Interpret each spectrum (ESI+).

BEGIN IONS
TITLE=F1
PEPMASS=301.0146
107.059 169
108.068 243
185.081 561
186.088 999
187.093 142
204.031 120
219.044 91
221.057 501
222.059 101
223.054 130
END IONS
Neutral losses: SO3 to 221.057. Tentative formulas, best first: C10H10ClN4O3S+ (score 0.12, explains 69%). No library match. Eluted at 42 s.

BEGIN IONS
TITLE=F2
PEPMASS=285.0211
92.049 195 C6H6N+ (piece *c1ccc(N)cc1)
108.044 999 C6H6NO+
109.048 39
130.016 172 C4H5ClN3+ (piece *Nc1ccc(Cl)nn1)
132.012 71 C4H6NO2S+
156.012 928 C6H6NO2S+ (piece *S(=O)(=O)c1ccc(N)cc1)
157.014 120
184.074 33
191.962 33
END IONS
Likely Sulfachloropyridazine, Nc1ccc(S(=O)(=O)Nc2ccc(Cl)nn2)cc1 (C10H9ClN4O2S, [M+H]+). Class: Benzene and substituted derivatives. Eluted at 214 s.
Candidates for C10H9ClN4O2S [M+H]+, with the chance of each: Sulfachloropyridazine, Nc1ccc(S(=O)(=O)Nc2ccc(Cl)nn2)cc1 90%; Sulfaclozine, Nc1ccc(S(=O)(=O)Nc2cncc(Cl)n2)cc1 4%; none of these 6%

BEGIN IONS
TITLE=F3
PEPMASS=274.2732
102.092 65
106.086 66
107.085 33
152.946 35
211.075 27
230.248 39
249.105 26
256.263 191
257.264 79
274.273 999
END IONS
The ion is C16H36NO2+. Eluted at 424 s.

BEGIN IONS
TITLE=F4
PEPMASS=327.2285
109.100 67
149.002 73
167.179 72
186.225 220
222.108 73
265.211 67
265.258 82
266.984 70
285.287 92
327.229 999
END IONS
Tentative composition C20H32NaO2+. A better scan would help confirm this. Eluted at 625 s.

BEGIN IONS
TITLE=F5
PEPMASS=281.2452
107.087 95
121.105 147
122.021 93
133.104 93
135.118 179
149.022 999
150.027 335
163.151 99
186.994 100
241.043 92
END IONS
Tentative composition C18H33O2+. A better scan would help confirm this. Much of the strong signal is not assigned to this ion. Eluted at 630 s.

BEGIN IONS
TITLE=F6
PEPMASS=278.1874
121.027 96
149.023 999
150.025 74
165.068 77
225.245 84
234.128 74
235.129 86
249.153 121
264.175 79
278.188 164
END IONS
Tentative composition C20H24N+. A better scan would help confirm this. Much of the strong signal is not assigned to this ion. Eluted at 643 s.

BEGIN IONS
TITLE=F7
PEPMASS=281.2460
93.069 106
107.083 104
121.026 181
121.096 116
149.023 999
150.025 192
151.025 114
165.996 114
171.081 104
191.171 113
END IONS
Tentative composition C18H33O2+. A better scan would help confirm this. Much of the strong signal is not assigned to this ion. Eluted at 668 s.

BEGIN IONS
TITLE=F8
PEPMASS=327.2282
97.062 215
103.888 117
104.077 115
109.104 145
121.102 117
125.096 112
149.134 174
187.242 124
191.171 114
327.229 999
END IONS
Tentative composition C20H32NaO2+. A better scan would help confirm this. Eluted at 689 s.

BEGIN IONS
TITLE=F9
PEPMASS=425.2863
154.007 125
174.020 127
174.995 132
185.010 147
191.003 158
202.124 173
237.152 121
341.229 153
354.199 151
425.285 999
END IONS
Tentative composition C22H42NaO6+. This ion alone may not settle the call. Much of the strong signal is not assigned to this ion. Eluted at 715 s.

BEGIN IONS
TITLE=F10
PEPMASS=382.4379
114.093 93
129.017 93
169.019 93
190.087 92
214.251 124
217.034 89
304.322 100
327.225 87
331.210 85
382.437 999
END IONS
Tentative composition C26H56N+. A better scan would help confirm this. Eluted at 725 s.

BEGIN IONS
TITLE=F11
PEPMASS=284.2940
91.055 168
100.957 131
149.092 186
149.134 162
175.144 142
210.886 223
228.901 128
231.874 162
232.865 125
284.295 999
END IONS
Tentative composition C18H38NO+. Much of the strong signal is not assigned to this ion. Eluted at 754 s.

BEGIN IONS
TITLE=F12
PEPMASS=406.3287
55.051 122
122.095 108 C8H12N+
229.089 105
253.109 106
280.088 108
359.278 108
360.325 999 C24H42NO+
361.327 272
362.325 133
406.324 417
END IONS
Tentative composition C25H44NO3+. A better scan would help confirm this. Eluted at 754 s.

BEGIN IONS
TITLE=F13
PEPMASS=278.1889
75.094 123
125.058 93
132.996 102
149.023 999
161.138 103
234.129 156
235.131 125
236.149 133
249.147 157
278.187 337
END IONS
Tentative composition C20H24N+. A better scan would help confirm this. Much of the strong signal is not assigned to this ion. Eluted at 768 s.

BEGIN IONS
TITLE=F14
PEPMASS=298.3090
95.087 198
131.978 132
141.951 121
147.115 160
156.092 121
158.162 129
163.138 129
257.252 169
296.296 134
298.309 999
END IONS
Tentative composition C19H40NO+. A better scan would help confirm this. Much of the strong signal is not assigned to this ion. Eluted at 772 s.

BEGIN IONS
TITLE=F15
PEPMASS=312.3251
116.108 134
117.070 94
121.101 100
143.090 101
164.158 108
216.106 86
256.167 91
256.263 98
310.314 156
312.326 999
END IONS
Tentative composition C20H42NO+. A better scan would help confirm this. Eluted at 787 s.

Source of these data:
Instrument: maXis
This injection: a blank or control run
Method: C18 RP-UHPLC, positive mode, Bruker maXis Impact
Material: stool
Project: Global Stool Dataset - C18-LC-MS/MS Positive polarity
